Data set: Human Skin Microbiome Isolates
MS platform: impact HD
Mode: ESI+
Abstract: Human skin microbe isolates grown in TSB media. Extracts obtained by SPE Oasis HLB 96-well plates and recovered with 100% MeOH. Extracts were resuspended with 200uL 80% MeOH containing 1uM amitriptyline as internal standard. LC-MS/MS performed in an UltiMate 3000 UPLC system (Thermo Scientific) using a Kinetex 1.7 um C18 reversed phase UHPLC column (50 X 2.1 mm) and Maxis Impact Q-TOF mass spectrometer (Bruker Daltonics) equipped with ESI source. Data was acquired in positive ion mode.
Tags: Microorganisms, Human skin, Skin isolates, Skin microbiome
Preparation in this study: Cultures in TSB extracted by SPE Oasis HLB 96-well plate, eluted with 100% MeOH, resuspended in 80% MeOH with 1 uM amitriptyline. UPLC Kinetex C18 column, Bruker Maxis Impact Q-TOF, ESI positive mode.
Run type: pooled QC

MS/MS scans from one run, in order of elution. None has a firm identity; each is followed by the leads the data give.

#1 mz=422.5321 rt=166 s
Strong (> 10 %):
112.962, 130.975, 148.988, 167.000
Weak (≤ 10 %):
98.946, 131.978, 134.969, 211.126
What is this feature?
Reads as inorganic or metal-containing ion.

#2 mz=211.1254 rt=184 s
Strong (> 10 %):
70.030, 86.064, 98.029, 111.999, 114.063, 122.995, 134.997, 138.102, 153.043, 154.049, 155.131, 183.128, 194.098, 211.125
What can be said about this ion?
Neutral losses: NH3 to 194.098. No formula scored well. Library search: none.

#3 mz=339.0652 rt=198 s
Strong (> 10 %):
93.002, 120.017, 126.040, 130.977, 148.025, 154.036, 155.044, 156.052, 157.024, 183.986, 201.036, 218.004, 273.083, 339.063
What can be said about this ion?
No formula scored well. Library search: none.

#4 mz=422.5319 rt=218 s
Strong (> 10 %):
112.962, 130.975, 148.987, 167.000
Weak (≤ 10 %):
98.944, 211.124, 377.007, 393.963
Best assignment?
Reads as inorganic or metal-containing ion.

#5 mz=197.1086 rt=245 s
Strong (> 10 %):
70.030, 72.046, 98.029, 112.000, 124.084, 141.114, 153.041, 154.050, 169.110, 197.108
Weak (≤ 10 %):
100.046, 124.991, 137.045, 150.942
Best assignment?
No formula scored well. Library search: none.

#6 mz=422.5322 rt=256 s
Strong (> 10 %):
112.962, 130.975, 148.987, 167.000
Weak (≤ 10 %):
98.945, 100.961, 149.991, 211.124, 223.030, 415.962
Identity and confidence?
Reads as inorganic or metal-containing ion.

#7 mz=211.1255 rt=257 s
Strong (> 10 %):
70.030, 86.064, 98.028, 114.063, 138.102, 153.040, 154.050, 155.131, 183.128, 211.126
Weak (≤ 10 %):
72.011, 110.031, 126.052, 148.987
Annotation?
No formula scored well. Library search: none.

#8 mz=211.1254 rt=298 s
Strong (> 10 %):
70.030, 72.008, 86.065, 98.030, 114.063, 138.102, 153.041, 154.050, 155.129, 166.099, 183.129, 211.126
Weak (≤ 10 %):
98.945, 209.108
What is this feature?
No formula scored well. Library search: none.

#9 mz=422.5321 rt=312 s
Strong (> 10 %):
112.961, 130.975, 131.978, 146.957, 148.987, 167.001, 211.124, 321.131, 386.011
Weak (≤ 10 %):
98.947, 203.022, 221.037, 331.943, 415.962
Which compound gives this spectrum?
Reads as inorganic or metal-containing ion. This scan alone may not settle the call.

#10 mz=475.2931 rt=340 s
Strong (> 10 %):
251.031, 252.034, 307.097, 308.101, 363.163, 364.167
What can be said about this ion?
Best ion formula, uncertain: C26H35N8O+. Another ion of the same compound would help confirm this. Much of the strong signal is not assigned to this ion.

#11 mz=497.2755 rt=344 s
Strong (> 10 %):
441.211 [C22H26N8NaO+ loss of C4H8], 442.211, 497.274 [C26H34N8NaO+ (precursor)]
Weak (≤ 10 %):
130.975, 303.111 [C15H11N8+], 309.109, 385.217, 443.221
Which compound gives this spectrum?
Best ion formula, uncertain: C26H34N8NaO+. This scan alone may not settle the call.

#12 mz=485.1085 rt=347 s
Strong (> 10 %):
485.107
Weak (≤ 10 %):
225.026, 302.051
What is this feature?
Reads as siloxane background ion. This scan alone may not settle the call.

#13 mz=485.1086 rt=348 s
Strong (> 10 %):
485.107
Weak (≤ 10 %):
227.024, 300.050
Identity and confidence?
Reads as siloxane background ion. This scan alone may not settle the call.

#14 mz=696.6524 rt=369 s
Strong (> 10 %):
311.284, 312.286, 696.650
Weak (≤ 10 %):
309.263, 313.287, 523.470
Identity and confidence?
Best ion formula, uncertain: C43H86NO5+. This scan alone may not settle the call.

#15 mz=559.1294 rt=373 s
Strong (> 10 %):
559.129 [C26H25ClN6NaO3S+ (precursor)]
Weak (≤ 10 %):
209.009 [C7H7ClN2NaO2+], 223.046 [C6H9ClN6Na+], 224.045, 225.027, 227.024, 284.995, 286.990, 299.048, 300.053, 301.046, 355.056, 357.062 [C17H11ClN6Na+], 358.057
Annotation?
Best ion formula, uncertain: C26H25ClN6NaO3S+. This scan alone may not settle the call.
Possible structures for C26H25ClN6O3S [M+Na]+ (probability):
N#CCCN(C1CCCC1)S(=O)(=O)c1ccc(Nc2ncc3c(n2)-c2ccc(Cl)cc2NC(=O)C3)cc1, p=0.08
[C-]#[N+]CCN(C1CCCC1)S(=O)(=O)c1ccc(Nc2ncc3c(n2)-c2ccc(Cl)cc2NC(=O)C3)cc1, p=0.03
something else, p=0.89

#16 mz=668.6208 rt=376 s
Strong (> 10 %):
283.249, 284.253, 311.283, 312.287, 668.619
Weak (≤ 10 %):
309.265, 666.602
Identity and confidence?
Best ion formula, uncertain: C41H82NO5+. This scan alone may not settle the call.

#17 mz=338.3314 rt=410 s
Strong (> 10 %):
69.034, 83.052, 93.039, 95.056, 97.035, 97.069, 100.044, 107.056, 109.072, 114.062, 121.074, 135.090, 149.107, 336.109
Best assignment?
No formula scored well. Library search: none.

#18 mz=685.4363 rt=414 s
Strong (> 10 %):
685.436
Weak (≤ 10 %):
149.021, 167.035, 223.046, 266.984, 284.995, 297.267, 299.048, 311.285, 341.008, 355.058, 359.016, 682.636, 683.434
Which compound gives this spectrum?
Composition C42H63NaO4P+; not identified further. Another ion of the same compound would help confirm this.

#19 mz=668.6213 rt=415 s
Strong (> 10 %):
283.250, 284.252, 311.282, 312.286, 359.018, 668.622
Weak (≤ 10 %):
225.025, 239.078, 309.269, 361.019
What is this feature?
Tentative formulas, best first: C41H82NO5+ (38% of fragment height). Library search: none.

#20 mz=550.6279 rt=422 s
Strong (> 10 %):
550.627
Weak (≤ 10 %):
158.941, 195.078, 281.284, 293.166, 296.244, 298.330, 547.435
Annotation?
Reads as inorganic or metal-containing ion. This scan alone may not settle the call.

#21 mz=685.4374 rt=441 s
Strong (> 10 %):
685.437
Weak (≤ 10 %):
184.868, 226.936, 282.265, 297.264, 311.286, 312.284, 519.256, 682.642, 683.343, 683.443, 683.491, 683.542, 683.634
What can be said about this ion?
Best ion formula, uncertain: C37H67O7P2+. This scan alone may not settle the call.

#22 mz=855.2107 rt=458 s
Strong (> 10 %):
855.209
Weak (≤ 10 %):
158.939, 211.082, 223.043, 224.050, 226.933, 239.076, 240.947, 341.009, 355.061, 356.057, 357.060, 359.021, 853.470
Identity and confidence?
Best ion formula, uncertain: C42H40NaO18+. This scan alone may not settle the call.

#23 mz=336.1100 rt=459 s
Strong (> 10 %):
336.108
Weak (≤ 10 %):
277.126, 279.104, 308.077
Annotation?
Best ion formula, uncertain: C17H14N5O3+. This scan alone may not settle the call.

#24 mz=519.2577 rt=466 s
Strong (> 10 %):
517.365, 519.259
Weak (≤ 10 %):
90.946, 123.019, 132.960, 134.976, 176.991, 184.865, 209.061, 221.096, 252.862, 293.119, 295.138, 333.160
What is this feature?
Best ion formula, uncertain: C27H34F3N4O3+. This scan alone may not settle the call.

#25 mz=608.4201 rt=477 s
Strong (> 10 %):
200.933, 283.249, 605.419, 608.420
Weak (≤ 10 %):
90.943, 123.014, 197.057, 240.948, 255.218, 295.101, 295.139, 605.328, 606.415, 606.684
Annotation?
Best ion formula, uncertain: C31H64NO6P2+. This scan alone may not settle the call.

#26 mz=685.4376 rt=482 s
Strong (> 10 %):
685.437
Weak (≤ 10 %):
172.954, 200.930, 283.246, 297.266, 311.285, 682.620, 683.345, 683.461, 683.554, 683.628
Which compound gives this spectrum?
Best ion formula, uncertain: C42H63NaO4P+. Another ion of the same compound would help confirm this.

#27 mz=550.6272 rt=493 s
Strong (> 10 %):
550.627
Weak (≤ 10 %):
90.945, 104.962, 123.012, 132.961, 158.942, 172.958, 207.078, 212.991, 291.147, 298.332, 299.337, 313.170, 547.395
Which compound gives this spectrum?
Reads as inorganic or metal-containing ion. This scan alone may not settle the call.

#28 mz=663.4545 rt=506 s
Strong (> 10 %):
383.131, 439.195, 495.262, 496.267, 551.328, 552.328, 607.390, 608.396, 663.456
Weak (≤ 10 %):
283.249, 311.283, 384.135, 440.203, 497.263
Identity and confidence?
Composition C42H64O4P+; not identified further. This scan alone may not settle the call.

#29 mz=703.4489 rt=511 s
Strong (> 10 %):
226.934, 439.199, 495.263 [C28H41NaO4P+], 551.328 [C34H48O4P+], 607.392 [C38H56O4P+ loss of C4H9NaO], 663.452
Weak (≤ 10 %):
90.944, 158.939, 383.141, 496.267, 552.332, 701.419
Annotation?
Best ion formula, uncertain: C42H65NaO5P+.
